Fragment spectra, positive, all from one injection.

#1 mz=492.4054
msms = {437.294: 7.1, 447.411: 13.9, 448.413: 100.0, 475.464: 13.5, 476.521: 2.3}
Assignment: Formula candidates: C30H54NO4+ (46% of fragment height). Observed at 45.6 min.

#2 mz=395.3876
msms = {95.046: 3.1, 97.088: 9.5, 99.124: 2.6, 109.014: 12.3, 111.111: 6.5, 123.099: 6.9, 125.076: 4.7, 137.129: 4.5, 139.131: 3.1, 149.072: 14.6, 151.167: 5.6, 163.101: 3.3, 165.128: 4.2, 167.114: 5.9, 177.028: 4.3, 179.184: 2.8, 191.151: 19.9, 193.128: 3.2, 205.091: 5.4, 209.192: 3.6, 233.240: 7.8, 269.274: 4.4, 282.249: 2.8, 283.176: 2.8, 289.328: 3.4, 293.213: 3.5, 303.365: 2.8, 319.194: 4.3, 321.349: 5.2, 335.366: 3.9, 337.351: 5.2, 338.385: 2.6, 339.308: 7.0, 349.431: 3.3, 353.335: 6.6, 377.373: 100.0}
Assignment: Ion formula C26H51O2+; adduct and structure open. A better scan would help confirm this. Observed at 46.3 min.

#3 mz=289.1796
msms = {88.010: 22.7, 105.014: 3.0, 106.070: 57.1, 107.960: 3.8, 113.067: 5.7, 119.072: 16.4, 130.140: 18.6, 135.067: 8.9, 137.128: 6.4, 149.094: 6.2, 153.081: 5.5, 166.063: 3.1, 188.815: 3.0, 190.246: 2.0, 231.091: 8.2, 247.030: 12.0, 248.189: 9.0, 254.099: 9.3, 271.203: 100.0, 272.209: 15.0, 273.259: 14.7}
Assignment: Tentative composition C18H25O3+. Another ion of the same compound would help confirm this. Much of the strong signal is not assigned to this ion. Observed at 47.4 min.

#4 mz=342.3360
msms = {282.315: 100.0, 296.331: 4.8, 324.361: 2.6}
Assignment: Likely formula C21H43NO2 ([M+H]+, ion C21H44NO2+). Estimated probability 0.88. Observed at 48.3 min.
Annotated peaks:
296.331 C20H42N+ loss of CH2O2
282.315 C19H40N+ loss of C2H4O2

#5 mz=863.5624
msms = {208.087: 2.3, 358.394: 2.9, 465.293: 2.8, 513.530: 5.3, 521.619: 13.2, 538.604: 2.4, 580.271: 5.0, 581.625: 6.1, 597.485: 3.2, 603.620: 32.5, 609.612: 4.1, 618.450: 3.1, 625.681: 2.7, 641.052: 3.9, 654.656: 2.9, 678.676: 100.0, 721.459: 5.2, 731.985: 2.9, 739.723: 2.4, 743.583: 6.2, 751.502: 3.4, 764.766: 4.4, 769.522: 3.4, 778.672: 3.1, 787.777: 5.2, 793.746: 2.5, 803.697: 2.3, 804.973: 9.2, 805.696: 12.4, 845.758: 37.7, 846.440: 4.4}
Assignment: Tentative composition C45H84O13P+. Another ion of the same compound would help confirm this. Much of the strong signal is not assigned to this ion. Observed at 50.1 min.

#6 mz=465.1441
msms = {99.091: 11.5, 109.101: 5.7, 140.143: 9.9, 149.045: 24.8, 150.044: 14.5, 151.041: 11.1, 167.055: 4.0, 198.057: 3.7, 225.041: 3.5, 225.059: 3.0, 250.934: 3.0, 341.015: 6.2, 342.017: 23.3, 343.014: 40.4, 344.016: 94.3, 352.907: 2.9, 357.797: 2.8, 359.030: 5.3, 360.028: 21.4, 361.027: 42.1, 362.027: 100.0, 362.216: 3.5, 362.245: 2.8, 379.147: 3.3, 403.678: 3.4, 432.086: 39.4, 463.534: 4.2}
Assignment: Fragments with one fitting formula: 149.045 C5H9O5+, 140.143 C9H18N+, 109.101 C8H13+, 99.091 C5H11N2+. Observed at 51.0 min.

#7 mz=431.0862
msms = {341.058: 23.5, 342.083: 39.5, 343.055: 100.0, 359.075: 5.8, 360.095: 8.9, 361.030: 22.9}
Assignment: Formula candidates: C19H21NaO8P+ (85% of fragment height). If right, neutral C19H21O8P, [M+Na]+. If C19H21NaO8P+: assigned ions: 343.055 C12H17NaO8P+, 341.058 C18H14O5P+. Observed at 51.1 min.

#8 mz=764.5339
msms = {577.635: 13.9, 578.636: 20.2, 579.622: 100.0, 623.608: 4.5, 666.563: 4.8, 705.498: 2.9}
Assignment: Tentative composition C40H77NO10P+. What was isolated is the M+2 isotope of that ion. Observed at 51.2 min.

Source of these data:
Source: Homo sapiens
Mass spectrometer: LTQ Orbitrap Velos
Treatment: mock infection (no virus)
Time: 0 h
Method: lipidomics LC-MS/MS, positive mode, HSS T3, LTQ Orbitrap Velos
Material: primary lung fibroblasts
Study: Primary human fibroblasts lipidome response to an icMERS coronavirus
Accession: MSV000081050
